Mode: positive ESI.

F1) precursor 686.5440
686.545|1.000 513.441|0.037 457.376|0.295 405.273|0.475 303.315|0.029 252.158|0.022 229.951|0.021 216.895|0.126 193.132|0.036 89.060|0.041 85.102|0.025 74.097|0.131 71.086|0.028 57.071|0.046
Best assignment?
Fragments with one fitting formula: 89.060 C4H9O2+, 85.102 C6H13+. Elutes at 652 s.

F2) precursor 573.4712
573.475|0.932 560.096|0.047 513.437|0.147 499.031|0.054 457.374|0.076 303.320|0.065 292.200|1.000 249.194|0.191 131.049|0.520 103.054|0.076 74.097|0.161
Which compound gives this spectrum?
Fragments with one fitting formula: 103.054 C8H7+, 74.097 C4H12N+. Elutes at 652 s.

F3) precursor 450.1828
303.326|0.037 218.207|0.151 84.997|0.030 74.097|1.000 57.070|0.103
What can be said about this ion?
Fragments with one fitting formula: 74.097 C4H12N+, 57.070 C4H9+. Elutes at 598 s.

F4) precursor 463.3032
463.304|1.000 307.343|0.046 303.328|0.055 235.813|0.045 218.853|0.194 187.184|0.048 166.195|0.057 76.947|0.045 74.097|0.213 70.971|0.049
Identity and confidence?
Ion formula C25H44NaO6+; adduct and structure open. This ion alone may not settle the call. Elutes at 621 s.

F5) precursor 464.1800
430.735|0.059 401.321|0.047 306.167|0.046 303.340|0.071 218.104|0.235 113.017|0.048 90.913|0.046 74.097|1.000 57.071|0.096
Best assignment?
Fragments with one fitting formula: 74.097 C4H12N+, 57.071 C4H9+. Elutes at 590 s.

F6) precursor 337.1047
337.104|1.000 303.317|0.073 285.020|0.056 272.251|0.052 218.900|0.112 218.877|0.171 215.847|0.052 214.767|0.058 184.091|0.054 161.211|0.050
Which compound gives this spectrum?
Ion formula C18H18NaO5+; adduct and structure open. This ion alone may not settle the call. Elutes at 574 s.

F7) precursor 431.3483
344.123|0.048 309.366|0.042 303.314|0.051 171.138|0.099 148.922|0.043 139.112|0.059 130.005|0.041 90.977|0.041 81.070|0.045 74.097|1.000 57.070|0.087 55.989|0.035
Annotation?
Fragments with one fitting formula: 139.112 C9H15O+, 74.097 C4H12N+, 57.070 C4H9+. Tentative formulas, best first: C23H47N2O5+ (score 0.69, explains 56%). Top candidate: [M+H]+ of C23H46N2O5. Elutes at 566 s.

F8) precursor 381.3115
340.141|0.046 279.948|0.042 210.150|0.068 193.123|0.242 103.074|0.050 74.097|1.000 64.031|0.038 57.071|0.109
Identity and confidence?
Fragments with one fitting formula: 74.097 C4H12N+. Tentative formulas, best first: C22H41N2O3+ (score 0.83, explains 67%). Top candidate: [M+H]+ of C22H40N2O3. Elutes at 556 s.

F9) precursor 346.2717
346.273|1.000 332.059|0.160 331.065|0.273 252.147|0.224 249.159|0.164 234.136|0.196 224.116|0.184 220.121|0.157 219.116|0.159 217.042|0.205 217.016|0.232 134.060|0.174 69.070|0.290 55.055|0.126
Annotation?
Ion formula C20H37NNaO2+; adduct and structure open. This ion alone may not settle the call. Elutes at 621 s.

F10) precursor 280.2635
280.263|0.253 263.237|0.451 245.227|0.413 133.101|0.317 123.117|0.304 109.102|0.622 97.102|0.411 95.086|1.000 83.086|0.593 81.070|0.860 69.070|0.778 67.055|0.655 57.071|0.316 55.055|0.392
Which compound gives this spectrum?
Mass differences fit NH3 to 263.237, H2O + NH3 to 245.227. Tentatively the lipid FA 18:2 amide (C18H33NO, [M+H]+). (p = 0.66). Elutes at 583 s.

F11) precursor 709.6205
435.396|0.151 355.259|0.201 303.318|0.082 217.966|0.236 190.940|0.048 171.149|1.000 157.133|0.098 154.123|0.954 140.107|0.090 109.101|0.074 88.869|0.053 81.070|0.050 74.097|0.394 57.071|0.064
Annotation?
Fragments with one fitting formula: 171.149 C9H19N2O+, 154.123 C9H16NO+, 74.097 C4H12N+. Elutes at 656 s.

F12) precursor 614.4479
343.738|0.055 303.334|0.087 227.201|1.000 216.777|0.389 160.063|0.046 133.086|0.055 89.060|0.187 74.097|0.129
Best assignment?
Tentatively CCCCCCCCCCCC(=O)OCCOCCOCCOCCOCCOCCOCCOCCOCCO or a related isomer (C30H60O11, [M+NH4]+). (p = 0.65). Elutes at 611 s.
Candidates for C30H60O11 [M+NH4]+, with the chance of each: CCCCCCCCCCCC(=O)OCCOCCOCCOCCOCCOCCOCCOCCOCCO, p=0.65 | other, p=0.35

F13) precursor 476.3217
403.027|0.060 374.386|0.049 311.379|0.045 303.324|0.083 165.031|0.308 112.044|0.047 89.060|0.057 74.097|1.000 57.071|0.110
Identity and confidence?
Fragments with one fitting formula: 89.060 C4H9O2+, 74.097 C4H12N+, 57.071 C4H9+. Elutes at 630 s.

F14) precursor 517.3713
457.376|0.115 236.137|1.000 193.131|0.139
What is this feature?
Ion formula C26H54NaO8+; adduct and structure open. This ion alone may not settle the call. Elutes at 622 s.

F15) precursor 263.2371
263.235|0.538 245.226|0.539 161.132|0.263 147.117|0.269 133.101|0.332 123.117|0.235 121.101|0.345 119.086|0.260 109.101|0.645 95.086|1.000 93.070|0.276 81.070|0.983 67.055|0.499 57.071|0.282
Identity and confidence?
Fragments with one fitting formula: 109.101 C8H13+, 95.086 C7H11+, 81.070 C6H9+. Tentative formulas, best first: C18H31O+ (score 0.97, explains 79%). Elutes at 605 s.

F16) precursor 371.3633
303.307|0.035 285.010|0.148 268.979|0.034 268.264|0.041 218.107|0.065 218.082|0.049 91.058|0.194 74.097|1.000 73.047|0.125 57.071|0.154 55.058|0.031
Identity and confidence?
Ion formula probably C22H47N2O2+. (p = 0.78). Elutes at 577 s.

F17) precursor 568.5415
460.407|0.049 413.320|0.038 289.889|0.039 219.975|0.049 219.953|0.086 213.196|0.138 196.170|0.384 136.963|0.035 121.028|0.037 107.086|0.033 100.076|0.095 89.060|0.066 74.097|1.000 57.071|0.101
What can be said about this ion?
Fragments with one fitting formula: 100.076 C5H10NO+, 74.097 C4H12N+, 57.071 C4H9+. Tentative formulas, best first: C34H70N3O3+ (score 0.27, explains 61%). Elutes at 660 s.

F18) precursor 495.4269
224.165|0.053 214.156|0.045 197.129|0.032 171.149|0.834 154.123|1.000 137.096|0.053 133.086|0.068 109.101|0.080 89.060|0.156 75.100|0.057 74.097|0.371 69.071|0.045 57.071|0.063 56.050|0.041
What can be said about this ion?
Ion formula probably C28H55N4O3+. (p = 0.68). Elutes at 624 s.

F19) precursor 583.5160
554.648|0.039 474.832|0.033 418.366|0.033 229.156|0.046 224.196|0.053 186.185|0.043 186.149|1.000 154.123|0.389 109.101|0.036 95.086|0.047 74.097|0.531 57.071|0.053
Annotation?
Fragments with one fitting formula: 154.123 C9H16NO+, 74.097 C4H12N+. Tentative formulas, best first: C33H67N4O4+ (score 0.69, explains 71%). Top candidate: [M+H]+ of C33H66N4O4. Elutes at 658 s.

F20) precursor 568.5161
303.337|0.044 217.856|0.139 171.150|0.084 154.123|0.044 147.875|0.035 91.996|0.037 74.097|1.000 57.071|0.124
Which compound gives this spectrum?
Fragments with one fitting formula: 171.150 C9H19N2O+, 74.097 C4H12N+. Elutes at 624 s.

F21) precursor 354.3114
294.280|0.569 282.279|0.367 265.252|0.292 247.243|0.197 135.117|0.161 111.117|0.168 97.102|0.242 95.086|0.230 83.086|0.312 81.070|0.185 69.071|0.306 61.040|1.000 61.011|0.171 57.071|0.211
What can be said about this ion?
Fragments with one fitting formula: 97.102 C7H13+, 83.086 C6H11+, 69.071 C5H9+. Elutes at 630 s.

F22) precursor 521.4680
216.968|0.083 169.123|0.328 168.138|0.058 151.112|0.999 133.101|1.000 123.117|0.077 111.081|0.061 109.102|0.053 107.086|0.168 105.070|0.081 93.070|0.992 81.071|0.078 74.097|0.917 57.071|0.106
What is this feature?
Fragments with one fitting formula: 151.112 C10H15O+, 133.101 C10H13+, 93.070 C7H9+. Tentative formulas, best first: C32H61N2O3+ (score 0.78, explains 83%). Top candidate: [M+H]+ of C32H60N2O3. Elutes at 654 s.

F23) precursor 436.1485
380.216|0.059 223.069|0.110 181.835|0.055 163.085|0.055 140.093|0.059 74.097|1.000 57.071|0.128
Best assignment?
Fragments with one fitting formula: 74.097 C4H12N+, 57.071 C4H9+. Tentative formulas, best first: C16H27N3O9P+ (score 0.10, explains 73%). Elutes at 568 s.

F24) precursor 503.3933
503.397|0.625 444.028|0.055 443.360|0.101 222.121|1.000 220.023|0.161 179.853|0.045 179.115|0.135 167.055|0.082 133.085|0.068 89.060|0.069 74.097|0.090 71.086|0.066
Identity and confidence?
Fragments with one fitting formula: 89.060 C4H9O2+, 74.097 C4H12N+. Elutes at 618 s.

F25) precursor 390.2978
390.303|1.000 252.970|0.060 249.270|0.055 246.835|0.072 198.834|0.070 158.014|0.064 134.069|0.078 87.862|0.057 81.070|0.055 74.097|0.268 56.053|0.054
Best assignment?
Fragments with one fitting formula: 81.070 C6H9+, 74.097 C4H12N+. Elutes at 605 s.

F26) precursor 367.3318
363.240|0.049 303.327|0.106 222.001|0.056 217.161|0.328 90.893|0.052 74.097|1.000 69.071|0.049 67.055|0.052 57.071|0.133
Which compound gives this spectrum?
Ion formula C22H43N2O2+; adduct and structure open. A better scan would help confirm this. (p = 0.92). Elutes at 582 s.

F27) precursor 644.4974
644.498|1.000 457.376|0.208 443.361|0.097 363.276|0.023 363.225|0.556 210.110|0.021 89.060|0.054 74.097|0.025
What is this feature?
Likely formula C36H67N3O5 ([M+Na]+, ion C36H67N3NaO5+). Elutes at 649 s.

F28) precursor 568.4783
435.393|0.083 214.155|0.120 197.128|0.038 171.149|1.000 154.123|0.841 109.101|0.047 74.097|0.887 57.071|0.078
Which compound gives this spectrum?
Fragments with one fitting formula: 171.149 C9H19N2O+, 154.123 C9H16NO+, 74.097 C4H12N+. Elutes at 623 s.

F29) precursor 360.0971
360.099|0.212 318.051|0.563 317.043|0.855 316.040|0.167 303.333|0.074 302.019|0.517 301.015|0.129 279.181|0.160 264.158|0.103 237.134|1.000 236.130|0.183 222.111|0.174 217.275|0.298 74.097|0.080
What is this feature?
Mass differences fit C3H6 to 318.051. Fragments with one fitting formula: 74.097 C4H12N+. Elutes at 623 s.

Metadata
Mass spectrometer: Q Exactive HF
Study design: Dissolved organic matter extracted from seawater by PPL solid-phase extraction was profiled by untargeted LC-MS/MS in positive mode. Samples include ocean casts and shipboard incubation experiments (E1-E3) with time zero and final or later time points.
Run details: method: LC-MS/MS positive mode, Q Exactive HF; run type: blank
Project: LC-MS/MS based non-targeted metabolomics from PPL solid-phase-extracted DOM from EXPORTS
